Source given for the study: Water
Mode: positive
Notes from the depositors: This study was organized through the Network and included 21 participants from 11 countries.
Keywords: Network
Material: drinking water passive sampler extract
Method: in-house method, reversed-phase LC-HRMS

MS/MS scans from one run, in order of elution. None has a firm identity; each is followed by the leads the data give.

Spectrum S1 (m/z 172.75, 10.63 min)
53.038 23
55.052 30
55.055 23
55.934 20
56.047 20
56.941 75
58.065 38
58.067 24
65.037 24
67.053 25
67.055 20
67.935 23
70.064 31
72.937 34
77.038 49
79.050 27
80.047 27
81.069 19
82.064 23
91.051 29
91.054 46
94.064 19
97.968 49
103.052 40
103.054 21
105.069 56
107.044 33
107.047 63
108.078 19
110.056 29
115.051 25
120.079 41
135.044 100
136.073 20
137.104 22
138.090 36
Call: No annotation.

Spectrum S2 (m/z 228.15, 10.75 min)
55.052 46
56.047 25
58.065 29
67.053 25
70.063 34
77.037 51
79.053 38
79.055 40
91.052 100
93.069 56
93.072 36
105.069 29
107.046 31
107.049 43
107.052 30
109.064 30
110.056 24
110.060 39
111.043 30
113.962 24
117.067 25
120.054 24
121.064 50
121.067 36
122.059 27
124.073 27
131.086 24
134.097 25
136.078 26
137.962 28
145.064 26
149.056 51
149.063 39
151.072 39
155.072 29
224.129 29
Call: By mass alone: 131.086 C10H11+, 58.065 C3H8N+.

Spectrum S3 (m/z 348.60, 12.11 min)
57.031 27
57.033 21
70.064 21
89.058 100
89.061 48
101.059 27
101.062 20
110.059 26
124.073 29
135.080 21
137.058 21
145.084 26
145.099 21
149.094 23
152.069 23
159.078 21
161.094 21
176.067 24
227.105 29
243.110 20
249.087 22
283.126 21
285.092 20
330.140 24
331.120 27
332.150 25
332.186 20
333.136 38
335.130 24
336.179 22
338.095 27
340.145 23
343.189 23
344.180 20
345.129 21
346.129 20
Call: By mass alone: 57.033 C3H5O+.

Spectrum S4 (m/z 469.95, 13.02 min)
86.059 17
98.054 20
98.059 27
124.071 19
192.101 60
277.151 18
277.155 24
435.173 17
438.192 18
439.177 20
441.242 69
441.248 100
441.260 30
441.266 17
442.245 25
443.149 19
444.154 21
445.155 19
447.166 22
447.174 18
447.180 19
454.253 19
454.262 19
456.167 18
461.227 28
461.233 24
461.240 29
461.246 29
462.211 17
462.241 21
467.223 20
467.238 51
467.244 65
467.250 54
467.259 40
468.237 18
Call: Not annotated.

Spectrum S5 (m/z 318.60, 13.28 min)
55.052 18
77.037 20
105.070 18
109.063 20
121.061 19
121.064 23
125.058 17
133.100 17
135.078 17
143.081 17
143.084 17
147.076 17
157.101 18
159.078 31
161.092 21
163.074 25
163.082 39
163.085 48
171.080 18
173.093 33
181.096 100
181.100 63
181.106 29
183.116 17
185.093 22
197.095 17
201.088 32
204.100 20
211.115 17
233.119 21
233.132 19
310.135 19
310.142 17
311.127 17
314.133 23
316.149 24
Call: By mass alone: 105.070 C8H9+.

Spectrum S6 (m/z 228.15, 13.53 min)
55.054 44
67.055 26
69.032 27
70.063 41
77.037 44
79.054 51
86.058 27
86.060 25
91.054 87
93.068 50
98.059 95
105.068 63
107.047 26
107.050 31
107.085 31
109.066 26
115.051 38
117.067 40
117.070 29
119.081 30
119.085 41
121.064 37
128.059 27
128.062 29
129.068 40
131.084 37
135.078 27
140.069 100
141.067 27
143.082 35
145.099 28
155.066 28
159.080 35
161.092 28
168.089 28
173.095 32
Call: By mass alone: 119.085 C9H11+, 117.070 C9H9+, 79.054 C6H7+, 55.054 C4H7+.

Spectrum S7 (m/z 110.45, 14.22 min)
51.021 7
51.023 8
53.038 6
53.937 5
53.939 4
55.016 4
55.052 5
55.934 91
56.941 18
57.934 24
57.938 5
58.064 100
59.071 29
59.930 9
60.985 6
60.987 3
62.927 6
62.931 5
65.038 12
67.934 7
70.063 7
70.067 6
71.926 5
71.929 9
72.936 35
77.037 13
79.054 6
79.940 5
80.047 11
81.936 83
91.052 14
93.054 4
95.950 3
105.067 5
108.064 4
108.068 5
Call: Unknown.

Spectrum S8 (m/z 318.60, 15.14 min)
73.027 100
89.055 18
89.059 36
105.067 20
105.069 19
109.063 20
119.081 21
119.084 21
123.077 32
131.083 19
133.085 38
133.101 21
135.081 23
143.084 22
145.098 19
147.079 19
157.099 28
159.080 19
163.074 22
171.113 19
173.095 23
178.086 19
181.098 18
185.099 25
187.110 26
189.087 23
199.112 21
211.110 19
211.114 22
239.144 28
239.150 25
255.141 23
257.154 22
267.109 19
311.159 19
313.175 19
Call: By mass alone: 89.059 C4H9O2+. Commonly read as 89.059 (polyethylene glycol unit), though other structures fit.

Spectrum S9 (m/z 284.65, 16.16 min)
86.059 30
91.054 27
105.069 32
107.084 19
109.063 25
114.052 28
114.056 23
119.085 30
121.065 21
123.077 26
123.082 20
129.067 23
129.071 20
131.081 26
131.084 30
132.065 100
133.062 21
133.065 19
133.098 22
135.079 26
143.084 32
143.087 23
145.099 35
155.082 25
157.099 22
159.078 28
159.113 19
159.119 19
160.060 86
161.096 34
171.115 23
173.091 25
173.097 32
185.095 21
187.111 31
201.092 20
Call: No confident match or formula.

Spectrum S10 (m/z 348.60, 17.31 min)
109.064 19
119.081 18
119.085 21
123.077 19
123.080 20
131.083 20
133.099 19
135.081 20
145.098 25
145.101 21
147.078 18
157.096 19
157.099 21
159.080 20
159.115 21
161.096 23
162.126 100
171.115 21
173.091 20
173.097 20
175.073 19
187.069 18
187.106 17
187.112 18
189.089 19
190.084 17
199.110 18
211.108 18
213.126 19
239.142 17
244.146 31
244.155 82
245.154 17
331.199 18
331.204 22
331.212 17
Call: By mass alone: 123.080 C8H11O+, 119.085 C9H11+.

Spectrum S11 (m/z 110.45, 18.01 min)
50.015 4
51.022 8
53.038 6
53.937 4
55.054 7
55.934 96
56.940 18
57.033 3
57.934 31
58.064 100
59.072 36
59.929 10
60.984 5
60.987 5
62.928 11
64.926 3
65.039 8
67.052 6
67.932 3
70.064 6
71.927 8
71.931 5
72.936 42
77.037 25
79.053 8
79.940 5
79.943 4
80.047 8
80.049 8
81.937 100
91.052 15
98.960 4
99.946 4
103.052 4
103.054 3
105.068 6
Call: No confident match or formula.

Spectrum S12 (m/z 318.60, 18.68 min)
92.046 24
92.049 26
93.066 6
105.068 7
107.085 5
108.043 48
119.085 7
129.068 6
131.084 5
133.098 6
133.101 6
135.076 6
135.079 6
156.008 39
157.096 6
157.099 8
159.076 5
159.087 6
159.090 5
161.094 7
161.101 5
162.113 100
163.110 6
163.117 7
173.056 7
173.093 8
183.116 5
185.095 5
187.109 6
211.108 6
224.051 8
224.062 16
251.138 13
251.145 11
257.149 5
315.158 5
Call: Unassigned.

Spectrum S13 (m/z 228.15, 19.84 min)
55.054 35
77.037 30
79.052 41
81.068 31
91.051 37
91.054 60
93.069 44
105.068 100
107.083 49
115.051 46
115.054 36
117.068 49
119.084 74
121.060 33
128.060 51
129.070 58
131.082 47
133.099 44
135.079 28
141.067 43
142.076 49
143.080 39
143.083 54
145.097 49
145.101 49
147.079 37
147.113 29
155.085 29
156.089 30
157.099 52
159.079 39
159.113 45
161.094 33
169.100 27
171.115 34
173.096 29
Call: By mass alone: 155.085 C12H11+, 129.070 C10H9+, 115.054 C9H7+, 55.054 C4H7+.

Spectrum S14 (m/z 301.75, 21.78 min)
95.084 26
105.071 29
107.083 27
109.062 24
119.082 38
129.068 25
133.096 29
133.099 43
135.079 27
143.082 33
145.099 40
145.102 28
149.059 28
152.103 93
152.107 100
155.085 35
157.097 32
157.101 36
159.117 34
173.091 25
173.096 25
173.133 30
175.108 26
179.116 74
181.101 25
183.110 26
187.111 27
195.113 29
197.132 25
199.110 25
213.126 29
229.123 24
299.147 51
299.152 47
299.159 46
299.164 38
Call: No annotation.

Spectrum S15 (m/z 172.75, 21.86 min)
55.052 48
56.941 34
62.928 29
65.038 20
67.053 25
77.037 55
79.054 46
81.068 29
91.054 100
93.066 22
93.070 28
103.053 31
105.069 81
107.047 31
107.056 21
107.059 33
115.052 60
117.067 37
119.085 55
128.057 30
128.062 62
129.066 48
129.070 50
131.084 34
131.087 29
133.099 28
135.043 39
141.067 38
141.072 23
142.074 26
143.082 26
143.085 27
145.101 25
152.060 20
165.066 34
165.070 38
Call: No annotation.

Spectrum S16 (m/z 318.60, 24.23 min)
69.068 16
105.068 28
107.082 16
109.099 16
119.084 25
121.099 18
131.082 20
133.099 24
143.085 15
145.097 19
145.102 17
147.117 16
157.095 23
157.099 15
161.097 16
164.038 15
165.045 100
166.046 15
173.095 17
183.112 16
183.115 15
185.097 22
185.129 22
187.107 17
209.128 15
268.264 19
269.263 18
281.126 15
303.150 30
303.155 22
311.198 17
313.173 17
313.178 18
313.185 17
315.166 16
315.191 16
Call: By mass alone: 107.082 C3H11N2O2+.
